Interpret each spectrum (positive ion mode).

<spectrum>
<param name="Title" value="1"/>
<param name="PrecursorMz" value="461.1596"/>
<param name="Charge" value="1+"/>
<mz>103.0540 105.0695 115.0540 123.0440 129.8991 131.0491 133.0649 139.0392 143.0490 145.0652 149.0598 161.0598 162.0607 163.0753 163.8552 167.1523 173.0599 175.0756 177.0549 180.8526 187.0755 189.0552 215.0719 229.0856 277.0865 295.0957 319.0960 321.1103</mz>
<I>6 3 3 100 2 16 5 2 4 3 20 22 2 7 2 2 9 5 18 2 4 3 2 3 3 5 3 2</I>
<ann>"C8H7+" "" "" "C7H7O2+" "" "C9H7O+" "C9H9O+" "" "" "" "C9H9O2+" "C10H9O2+" "" "C10H11O2+" "" "" "C11H9O2+" "C11H11O2+" "C10H9O3+" "" "" "" "" "" "" "C18H15O4+ loss of C9H10O3" "" ""</ann>
</spectrum>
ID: Ion formula probably C27H25O7+. Estimated probability 0.78. Elutes at 5.3 min.

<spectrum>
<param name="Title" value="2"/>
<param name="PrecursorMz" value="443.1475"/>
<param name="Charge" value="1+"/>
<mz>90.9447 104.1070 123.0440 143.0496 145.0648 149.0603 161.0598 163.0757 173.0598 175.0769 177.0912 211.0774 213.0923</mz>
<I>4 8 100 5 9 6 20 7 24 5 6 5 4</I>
<ann>"" "" "C7H7O2+" "C10H7O+" "C10H9O+" "C9H9O2+" "C10H9O2+" "C10H11O2+" "C11H9O2+" "" "C11H13O2+" "" ""</ann>
</spectrum>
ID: Ion formula probably C22H28KO7+. Estimated probability 0.56. Elutes at 5.7 min.

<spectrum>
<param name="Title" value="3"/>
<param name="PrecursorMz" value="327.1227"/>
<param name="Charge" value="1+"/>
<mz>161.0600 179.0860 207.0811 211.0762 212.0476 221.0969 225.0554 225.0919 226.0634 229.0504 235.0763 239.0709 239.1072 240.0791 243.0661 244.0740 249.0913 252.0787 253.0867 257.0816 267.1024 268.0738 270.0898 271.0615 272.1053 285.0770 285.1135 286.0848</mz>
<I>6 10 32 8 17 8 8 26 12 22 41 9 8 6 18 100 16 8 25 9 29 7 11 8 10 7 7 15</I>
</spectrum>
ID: Composition C19H19O5+; not identified further. Elutes at 5.7 min.

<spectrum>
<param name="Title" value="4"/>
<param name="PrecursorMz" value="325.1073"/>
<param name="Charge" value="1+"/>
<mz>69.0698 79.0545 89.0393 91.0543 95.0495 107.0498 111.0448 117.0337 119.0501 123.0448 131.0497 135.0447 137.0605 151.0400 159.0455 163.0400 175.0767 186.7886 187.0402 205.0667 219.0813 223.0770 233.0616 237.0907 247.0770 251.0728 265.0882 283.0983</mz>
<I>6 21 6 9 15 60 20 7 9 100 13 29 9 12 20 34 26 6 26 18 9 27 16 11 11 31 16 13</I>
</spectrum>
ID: By mass alone: 95.0495 C6H7O+, 91.0543 C7H7+, 79.0545 C6H7+, 69.0698 C5H9+. Elutes at 5.0 min.

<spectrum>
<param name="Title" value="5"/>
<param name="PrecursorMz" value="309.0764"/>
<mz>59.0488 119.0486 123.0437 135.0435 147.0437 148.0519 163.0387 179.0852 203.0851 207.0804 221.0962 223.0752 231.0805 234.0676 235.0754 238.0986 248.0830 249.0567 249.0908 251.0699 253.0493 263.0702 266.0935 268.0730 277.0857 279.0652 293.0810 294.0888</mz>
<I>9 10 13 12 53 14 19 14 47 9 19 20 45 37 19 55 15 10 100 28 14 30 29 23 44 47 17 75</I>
<ann>"" "C8H7O+ loss of C10H6O4" "C7H7O2+ loss of C11H6O3" "C8H7O2+ loss of C10H6O3" "C9H7O2+ loss of C9H6O3" "C9H8O2+•" "C9H7O3+ loss of C9H6O2" "C14H11+ loss of C4H2O5" "C16H11+ loss of C2H2O5" "C15H11O+ loss of C3H2O4" "C16H13O+ loss of C2O4" "C15H11O2+ loss of C3H2O3" "C17H11O+ loss of CH2O4" "C16H10O2+•" "C16H11O2+ loss of C2H2O3" "" "C17H12O2+•" "" "" "C16H11O3+ loss of C2H2O2" "C15H9O4+ loss of C3H4O" "C17H11O3+ loss of CH2O2" "" "C16H12O4+•" "" "C17H11O4+ loss of CH2O" "" ""</ann>
</spectrum>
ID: Ion formula probably C18H13O5+. Estimated probability 0.84. Elutes at 5.7 min.

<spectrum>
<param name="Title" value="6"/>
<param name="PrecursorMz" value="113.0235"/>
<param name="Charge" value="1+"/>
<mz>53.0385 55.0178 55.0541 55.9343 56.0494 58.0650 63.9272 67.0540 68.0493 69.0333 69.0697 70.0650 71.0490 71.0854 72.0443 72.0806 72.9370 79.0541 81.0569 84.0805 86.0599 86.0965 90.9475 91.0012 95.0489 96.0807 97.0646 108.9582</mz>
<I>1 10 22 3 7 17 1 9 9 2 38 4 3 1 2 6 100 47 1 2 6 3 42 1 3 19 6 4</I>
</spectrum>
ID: Ion formula probably C5H5O3+. Some main peaks are unassigned, so the spectrum may be mixed. Elutes at 5.7 min.

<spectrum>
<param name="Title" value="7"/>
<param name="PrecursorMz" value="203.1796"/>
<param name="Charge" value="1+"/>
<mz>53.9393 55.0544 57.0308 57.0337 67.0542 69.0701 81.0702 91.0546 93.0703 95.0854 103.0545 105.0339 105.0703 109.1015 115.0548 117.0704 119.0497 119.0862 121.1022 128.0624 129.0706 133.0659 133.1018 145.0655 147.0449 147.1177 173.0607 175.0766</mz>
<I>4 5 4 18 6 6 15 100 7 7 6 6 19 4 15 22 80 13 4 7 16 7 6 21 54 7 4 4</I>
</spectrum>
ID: Composition C15H23+; not identified further. Some main peaks are unassigned, so the spectrum may be mixed. Elutes at 5.9 min.

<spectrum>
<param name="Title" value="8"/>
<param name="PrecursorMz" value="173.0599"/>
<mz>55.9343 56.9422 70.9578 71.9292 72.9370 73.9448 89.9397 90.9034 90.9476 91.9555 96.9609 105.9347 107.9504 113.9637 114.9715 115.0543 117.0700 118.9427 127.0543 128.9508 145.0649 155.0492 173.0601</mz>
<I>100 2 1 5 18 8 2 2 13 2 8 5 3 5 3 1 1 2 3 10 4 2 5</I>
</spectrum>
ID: Ion formula probably C11H9O2+. Another ion of the same compound would help confirm this. Some main peaks are unassigned, so the spectrum may be mixed. Elutes at 5.4 min.

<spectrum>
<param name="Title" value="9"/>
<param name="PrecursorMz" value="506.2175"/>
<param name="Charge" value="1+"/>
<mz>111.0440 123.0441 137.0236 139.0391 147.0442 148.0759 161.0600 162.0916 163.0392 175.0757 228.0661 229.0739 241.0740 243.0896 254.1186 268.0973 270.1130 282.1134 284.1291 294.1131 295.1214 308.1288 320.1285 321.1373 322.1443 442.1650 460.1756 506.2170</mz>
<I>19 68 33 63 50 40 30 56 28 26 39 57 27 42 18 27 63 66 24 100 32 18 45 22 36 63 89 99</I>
<ann>"C6H7O2+" "C7H7O2+" "C7H5O3+" "C7H7O3+" "C9H7O2+" "C9H10NO+" "C10H9O2+" "C10H12NO+" "C9H7O3+" "C11H11O2+" "C13H10NO3+" "C13H11NO3+•" "C14H11NO3+•" "C14H13NO3+•" "" "C16H14NO3+" "C16H16NO3+" "" "" "C18H16NO3+" "" "C19H18NO3+ loss of C10H14O4" "C20H18NO3+ loss of C9H14O4" "" "C20H20NO3+ loss of C9H12O4" "C27H24NO5+ loss of C2H8O2" "C27H26NO6+ loss of C2H6O" "C29H32NO7+ precursor"</ann>
</spectrum>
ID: Ion formula probably C29H32NO7+. Estimated probability 0.65. Elutes at 5.2 min.

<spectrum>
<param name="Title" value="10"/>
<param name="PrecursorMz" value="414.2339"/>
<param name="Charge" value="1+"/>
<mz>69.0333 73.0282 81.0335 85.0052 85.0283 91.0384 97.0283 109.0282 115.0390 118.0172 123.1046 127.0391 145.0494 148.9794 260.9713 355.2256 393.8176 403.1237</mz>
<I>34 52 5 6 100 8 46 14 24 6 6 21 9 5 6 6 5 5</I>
<ann>"C4H5O+" "C3H5O2+" "C5H5O+" "" "C4H5O2+" "C3H7O3+" "C5H5O2+" "C6H5O2+" "C5H7O3+" "" "" "C6H7O3+" "C6H9O4+" "" "" "" "" ""</ann>
</spectrum>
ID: [M+NH4]+ of C17H32O10; a weak lead is hexyl 6-O-pentopyranosylhexopyranoside, CCCCCCOC1OC(COC2OCC(O)C(O)C2O)C(O)C(O)C1O or something close to it. Estimated probability 0.58. Elutes at 5.0 min.
Structure candidates for C17H32O10 [M+NH4]+, most likely first: hexyl 6-O-pentopyranosylhexopyranoside, CCCCCCOC1OC(COC2OCC(O)C(O)C2O)C(O)C(O)C1O, p=58%; 1-Hexanol arabinosylglucoside, CCCCCCOC1OC(COC2OC(CO)C(O)C2O)C(O)C(O)C1O, p=3%; other, p=39%

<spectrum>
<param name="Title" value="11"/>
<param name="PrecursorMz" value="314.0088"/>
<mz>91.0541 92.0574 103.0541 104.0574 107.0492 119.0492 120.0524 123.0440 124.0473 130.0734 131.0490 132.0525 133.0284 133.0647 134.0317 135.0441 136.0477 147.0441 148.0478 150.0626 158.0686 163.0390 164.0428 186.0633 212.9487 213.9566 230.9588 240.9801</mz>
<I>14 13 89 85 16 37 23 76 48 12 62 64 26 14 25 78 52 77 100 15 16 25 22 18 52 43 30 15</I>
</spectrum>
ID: By mass alone: 123.0440 C7H7O2+, 107.0492 C7H7O+, 103.0541 C8H7+, 91.0541 C7H7+. Elutes at 5.7 min.

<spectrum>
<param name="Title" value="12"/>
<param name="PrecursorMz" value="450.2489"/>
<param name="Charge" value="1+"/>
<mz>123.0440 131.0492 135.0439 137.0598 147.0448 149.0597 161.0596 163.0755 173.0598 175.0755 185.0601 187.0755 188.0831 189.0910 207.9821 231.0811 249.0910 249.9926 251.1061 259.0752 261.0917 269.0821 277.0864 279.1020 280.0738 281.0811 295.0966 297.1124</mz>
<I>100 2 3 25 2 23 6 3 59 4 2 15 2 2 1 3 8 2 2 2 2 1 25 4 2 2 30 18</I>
<ann>"C7H7O2+" "" "" "C8H9O2+" "" "C9H9O2+" "C10H9O2+" "" "C11H9O2+" "" "" "C12H11O2+" "" "" "" "" "" "" "" "" "" "" "" "" "" "" "" ""</ann>
</spectrum>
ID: C24H36NO7+; most likely C24H32O7 as [M+NH4]+. No structure assigned. Estimated probability 0.78. Elutes at 5.8 min.

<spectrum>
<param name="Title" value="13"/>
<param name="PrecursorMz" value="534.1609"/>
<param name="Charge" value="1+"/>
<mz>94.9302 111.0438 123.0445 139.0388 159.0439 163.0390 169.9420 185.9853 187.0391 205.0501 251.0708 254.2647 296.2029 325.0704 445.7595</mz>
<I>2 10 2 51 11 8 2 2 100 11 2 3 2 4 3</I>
<ann>"" "C6H7O2+" "" "C7H7O3+" "C10H7O2+" "C9H7O3+" "" "" "C11H7O3+" "C11H9O4+" "" "" "" "C18H13O6+" ""</ann>
</spectrum>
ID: Ion formula probably C25H28NO12+. Estimated probability 0.81. Elutes at 5.3 min.

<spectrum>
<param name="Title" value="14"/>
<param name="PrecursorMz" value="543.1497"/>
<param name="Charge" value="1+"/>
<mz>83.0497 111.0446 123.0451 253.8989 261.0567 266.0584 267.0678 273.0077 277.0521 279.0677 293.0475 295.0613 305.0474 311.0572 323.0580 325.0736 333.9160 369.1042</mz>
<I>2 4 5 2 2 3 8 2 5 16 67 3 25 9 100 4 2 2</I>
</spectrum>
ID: Ion formula probably C27H27O12+. Elutes at 5.8 min.

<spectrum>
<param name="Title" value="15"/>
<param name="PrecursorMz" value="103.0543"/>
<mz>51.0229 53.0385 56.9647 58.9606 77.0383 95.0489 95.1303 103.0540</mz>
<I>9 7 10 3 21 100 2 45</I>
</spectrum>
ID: Composition C8H7+; not identified further. Some main peaks are unassigned, so the spectrum may be mixed. Elutes at 5.5 min.

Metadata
Sample origin: Piper
Acquired on: Orbitrap ID-X
Preparation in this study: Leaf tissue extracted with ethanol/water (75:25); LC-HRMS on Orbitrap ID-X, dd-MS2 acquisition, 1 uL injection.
Material: leaf
Extract: ethanol/water 75:25
Method: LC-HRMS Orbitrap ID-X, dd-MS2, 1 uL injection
Project: Piper Plants LC-HRMS Screening
MassIVE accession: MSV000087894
